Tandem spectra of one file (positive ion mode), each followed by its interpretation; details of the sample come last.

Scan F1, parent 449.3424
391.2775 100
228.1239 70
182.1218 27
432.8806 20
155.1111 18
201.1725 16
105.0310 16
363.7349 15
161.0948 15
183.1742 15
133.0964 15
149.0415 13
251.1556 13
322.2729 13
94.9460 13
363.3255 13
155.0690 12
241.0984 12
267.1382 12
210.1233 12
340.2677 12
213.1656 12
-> Best ion formula, uncertain: C29H46NaO2+. This ion alone may not settle the call. Much of the strong signal is not assigned to this ion. tR 778 s.

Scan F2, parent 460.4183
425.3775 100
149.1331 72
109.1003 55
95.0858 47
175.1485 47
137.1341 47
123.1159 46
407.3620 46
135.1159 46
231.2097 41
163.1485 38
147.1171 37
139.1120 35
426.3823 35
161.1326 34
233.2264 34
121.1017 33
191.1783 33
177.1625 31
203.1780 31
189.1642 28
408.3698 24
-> Precursor loses H2O + NH3 to 425.3775. Peaks explained: 425.3775 C30H49O+, 175.1485 C13H19+, 149.1331 C11H17+, 137.1341 C10H17+, 109.1003 C8H13+, 95.0858 C7H11+. Ion C30H54NO2+, likely [M+NH4]+ of C30H50O2; structure open. Confidence 0.88. tR 788 s.

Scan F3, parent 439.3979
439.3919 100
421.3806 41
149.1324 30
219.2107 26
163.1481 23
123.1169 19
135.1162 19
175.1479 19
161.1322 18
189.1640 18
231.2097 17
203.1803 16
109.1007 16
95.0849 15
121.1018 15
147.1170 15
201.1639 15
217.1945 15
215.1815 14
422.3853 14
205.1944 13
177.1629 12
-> Ion formula C31H51O+; adduct and structure open. This scan alone may not settle the call. Confidence 0.98. tR 847 s.

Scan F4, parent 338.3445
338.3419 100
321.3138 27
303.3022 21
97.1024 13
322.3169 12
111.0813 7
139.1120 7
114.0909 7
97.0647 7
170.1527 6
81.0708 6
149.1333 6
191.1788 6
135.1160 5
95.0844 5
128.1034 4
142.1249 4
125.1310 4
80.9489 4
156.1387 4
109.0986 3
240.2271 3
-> Assigned ions: 321.3138 C22H41O+, 303.3022 C22H39+, 97.1024 C7H13+. Probably FA 22:1 amide, C22H43NO, as [M+H]+. Confidence 0.75. tR 758 s.

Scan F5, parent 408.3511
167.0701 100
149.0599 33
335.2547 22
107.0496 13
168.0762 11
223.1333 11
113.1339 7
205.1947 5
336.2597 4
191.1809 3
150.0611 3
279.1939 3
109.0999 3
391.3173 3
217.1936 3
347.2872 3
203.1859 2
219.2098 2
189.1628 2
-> Fragments: 335.2547 C21H35O3+, 167.0701 C9H11O3+, 149.0599 C9H9O2+. [M+NH4]+ of C25H42O3; probably Octyl-3,5-di-tert-butyl-4-hydroxyhydrocinnamate, CCCCCCCCOC(=O)CCc1cc(C(C)(C)C)c(O)c(C(C)(C)C)c1 or a near isomer. Confidence 0.79. tR 755 s.
Candidates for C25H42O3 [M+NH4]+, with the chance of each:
- Octyl-3,5-di-tert-butyl-4-hydroxyhydrocinnamate, CCCCCCCCOC(=O)CCc1cc(C(C)(C)C)c(O)c(C(C)(C)C)c1 (0.30)
- 2-ethylhexyl 3-(3,5-ditert-butyl-4-hydroxyphenyl)propanoate, CCCCC(CC)COC(=O)CCc1cc(C(C)(C)C)c(O)c(C(C)(C)C)c1 (0.09)
- CC(C)CCCCCOC(=O)CCc1cc(C(C)(C)C)c(O)c(C(C)(C)C)c1 (0.03)
- something else (0.58)

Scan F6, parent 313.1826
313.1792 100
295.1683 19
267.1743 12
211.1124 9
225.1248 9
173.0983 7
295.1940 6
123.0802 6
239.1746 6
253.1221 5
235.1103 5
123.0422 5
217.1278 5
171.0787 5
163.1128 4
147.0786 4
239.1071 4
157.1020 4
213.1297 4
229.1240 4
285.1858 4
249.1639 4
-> Precursor loses CO to 285.1858, CH2O2 to 267.1743, CH2O2 + H2O to 249.1639. Peaks explained: 267.1743 C19H23O+, 225.1248 C16H17O+, 211.1124 C15H15O+. Best ion formula, uncertain: C20H25O3+. Confidence 0.61. tR 797 s.

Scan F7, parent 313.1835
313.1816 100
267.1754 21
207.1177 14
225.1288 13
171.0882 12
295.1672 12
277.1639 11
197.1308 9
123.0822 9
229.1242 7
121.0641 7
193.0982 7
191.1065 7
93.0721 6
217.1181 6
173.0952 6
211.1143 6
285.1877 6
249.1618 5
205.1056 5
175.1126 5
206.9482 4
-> Precursor loses CO to 285.1877, 2 H2O to 277.1639, CH2O2 to 267.1754. Best ion formula, uncertain: C20H25O3+. This scan alone may not settle the call. Confidence 0.66. tR 841 s.

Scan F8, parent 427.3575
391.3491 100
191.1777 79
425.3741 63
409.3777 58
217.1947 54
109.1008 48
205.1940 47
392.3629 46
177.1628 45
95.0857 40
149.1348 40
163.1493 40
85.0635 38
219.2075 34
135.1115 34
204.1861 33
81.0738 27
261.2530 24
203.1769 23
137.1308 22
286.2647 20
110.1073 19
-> Main product ions: 217.1947 C16H25+, 205.1940 C15H25+, 191.1777 C14H23+, 109.1008 C8H13+. Ion formula C29H47O2+; adduct and structure open. tR 780 s.

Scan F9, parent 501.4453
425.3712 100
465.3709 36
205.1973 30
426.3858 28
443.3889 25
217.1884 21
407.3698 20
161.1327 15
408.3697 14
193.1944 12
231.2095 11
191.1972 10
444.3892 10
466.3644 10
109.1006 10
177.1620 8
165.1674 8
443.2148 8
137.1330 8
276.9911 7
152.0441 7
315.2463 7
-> Fragments with one fitting formula: 137.1330 C10H17+. No confident formula. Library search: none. tR 760 s.

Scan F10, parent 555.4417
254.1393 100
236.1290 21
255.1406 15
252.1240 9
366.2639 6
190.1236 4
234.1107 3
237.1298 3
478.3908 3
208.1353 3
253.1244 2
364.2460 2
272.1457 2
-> Fragments: 254.1393 C13H20NO4+, 252.1240 C13H18NO4+, 236.1290 C13H18NO3+. Best ion formula, uncertain: C31H59N2O6+. Confidence 0.51. tR 773 s.

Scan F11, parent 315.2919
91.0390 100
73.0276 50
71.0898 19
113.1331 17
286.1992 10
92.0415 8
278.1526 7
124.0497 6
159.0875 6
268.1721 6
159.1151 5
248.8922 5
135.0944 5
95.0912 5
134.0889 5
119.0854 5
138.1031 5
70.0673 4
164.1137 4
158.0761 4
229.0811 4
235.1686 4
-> Ion C19H39O3+, likely [M+H]+ of C19H38O3; structure open. This scan alone may not settle the call. Confidence 0.78. tR 750 s.

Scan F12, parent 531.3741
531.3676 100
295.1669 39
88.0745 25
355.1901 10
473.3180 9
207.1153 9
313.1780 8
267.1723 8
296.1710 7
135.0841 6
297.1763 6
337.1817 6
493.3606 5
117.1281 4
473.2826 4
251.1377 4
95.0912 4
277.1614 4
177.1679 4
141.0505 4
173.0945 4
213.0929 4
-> Fragments with one fitting formula: 117.1281 C7H17O+, 88.0745 C4H10NO+. No confident formula. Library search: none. tR 790 s.

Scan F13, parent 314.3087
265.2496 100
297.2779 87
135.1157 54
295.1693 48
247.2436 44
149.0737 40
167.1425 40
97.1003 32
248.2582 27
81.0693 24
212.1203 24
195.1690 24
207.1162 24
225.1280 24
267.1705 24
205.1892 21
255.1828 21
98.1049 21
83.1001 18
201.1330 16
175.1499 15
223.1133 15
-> Ion formula C19H40NO2+; adduct and structure open. This scan alone may not settle the call. tR 819 s.

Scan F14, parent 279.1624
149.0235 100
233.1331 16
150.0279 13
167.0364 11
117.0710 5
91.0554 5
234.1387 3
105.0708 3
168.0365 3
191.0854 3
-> Fragments: 149.0235 C8H5O3+, 117.0710 C9H9+, 91.0554 C7H7+. Ion C16H23O4+, likely [M+H]+ of C16H22O4; structure open. Confidence 0.98. tR 776 s.
Candidates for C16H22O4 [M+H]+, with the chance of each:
- Dibutyl phthalate, CCCCOC(=O)c1ccccc1C(=O)OCCCC (0.30)
- Diisobutyl phthalate, CC(C)COC(=O)c1ccccc1C(=O)OCC(C)C (0.11)
- something else (0.59)

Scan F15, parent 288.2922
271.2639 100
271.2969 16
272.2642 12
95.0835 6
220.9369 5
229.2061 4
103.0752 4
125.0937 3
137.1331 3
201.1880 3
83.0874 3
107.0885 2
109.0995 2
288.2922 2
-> Precursor loses NH3 to 271.2639. Fragment formulas: 271.2639 C17H35O2+, 95.0835 C7H11+. Best ion formula, uncertain: C17H38NO2+. Confidence 0.54. tR 793 s.
Candidates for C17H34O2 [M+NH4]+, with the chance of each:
- FA 17:0, CCCCCCCCCCCCCCCCC(=O)O (0.25)
- something else (0.75)

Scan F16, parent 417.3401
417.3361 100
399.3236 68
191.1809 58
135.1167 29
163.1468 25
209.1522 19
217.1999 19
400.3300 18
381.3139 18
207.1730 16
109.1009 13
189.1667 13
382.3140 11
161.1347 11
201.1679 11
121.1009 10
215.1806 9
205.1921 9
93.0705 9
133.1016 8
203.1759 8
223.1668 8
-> Ion formula C27H45O3+; adduct and structure open. This scan alone may not settle the call. Confidence 0.92. tR 796 s.
Candidates, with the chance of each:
- Secalciferol, C=C1CCC(O)CC1=CC=C1CCCC2(C)C1CCC2C(C)CCC(O)C(C)(C)O as [M+H]+ (0.13)
- Tacalcitol, C=C1C(=CC=C2CCCC3(C)C2CCC3C(C)CCC(O)C(C)C)CC(O)CC1O as [M+H]+ (0.06)
- astropectenol B, CC(C)CCCC(C)C1CC2(O)OOC3CC4CC(O)CCC4(C)C4CCC1(C)C2C34 as [M+H-H2O]+ (0.04)
- C=C1CCC(O)(OO)CC1=CC=C1CCCC2(C)C1CCC2C(C)CCCC(C)C as [M+H]+ (0.03)
- something else (0.74)

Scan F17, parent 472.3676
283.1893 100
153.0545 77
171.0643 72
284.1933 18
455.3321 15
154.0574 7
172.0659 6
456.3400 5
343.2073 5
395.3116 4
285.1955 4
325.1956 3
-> Fragments: 283.1893 C16H27O4+, 153.0545 C8H9O3+. Ion C26H50NO6+, likely [M+NH4]+ of C26H46O6; structure open. Confidence 0.73. tR 748 s.

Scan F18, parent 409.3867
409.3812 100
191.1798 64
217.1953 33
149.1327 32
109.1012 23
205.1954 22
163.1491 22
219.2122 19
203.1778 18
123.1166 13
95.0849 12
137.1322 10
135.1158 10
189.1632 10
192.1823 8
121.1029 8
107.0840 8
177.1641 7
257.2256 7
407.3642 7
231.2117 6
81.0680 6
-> Ion formula C30H49+; adduct and structure open. This scan alone may not settle the call. Confidence 0.94. tR 829 s.

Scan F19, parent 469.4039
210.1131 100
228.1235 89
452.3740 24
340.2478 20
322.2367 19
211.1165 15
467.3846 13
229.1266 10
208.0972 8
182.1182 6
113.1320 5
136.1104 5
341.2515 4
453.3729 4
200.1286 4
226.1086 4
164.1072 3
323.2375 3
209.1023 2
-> Precursor loses NH3 to 452.3740. Best ion formula, uncertain: C27H53N2O4+. This scan alone may not settle the call. Confidence 0.63. tR 786 s.

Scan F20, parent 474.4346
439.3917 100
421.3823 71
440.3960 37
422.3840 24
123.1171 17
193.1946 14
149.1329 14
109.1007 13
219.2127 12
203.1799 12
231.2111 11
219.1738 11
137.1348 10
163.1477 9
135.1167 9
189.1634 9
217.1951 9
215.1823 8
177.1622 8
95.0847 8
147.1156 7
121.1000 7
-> Ion C31H56NO2+, likely [M+NH4]+ of C31H52O2; structure open. This scan alone may not settle the call. Confidence 0.81. tR 846 s.

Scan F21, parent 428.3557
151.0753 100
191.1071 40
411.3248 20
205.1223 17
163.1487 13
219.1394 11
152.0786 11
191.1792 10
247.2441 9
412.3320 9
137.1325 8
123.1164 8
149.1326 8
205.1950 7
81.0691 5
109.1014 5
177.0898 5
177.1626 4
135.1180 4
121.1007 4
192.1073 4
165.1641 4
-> [M+NH4]+ of C28H42O2; probably gamma-Tocotrienol, CC(C)=CCCC(C)=CCCC(C)=CCCC1(C)CCc2cc(O)c(C)c(C)c2O1 or a near isomer. Class: Prenol lipids. Confidence 0.78. tR 808 s.
Candidates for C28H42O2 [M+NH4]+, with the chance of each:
- gamma-Tocotrienol, CC(C)=CCCC(C)=CCCC(C)=CCCC1(C)CCc2cc(O)c(C)c(C)c2O1 (0.18)
- beta-Tocotrienol, CC(C)=CCCC(C)=CCCC(C)=CCCC1(C)CCc2c(C)c(O)cc(C)c2O1 (0.18)
- CC(C)=CCCC(C)=CCCC(C)=CCCC1(C)CCc2c(cc(C)c(O)c2C)O1 (0.04)
- COc1ccc2c(c1C)CCC(C)(CCC=C(C)CCC=C(C)CCC=C(C)C)O2 (0.03)
- something else (0.57)

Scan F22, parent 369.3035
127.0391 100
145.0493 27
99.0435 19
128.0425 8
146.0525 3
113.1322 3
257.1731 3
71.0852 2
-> Fragment formulas: 145.0493 C6H9O4+, 127.0391 C6H7O3+, 99.0435 C5H7O2+. Ion C22H41O4+, likely [M+H]+ of C22H40O4; structure open. Confidence 0.74. tR 778 s.

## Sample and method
Organism or sample type: Euphorbia abdelkuri
Mass spectrometer: Maxis II q-TOF
Preparation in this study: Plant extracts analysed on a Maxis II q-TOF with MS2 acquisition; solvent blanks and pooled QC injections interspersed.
Title: Various plant parts
Tags: Euphorbia, LC-MS
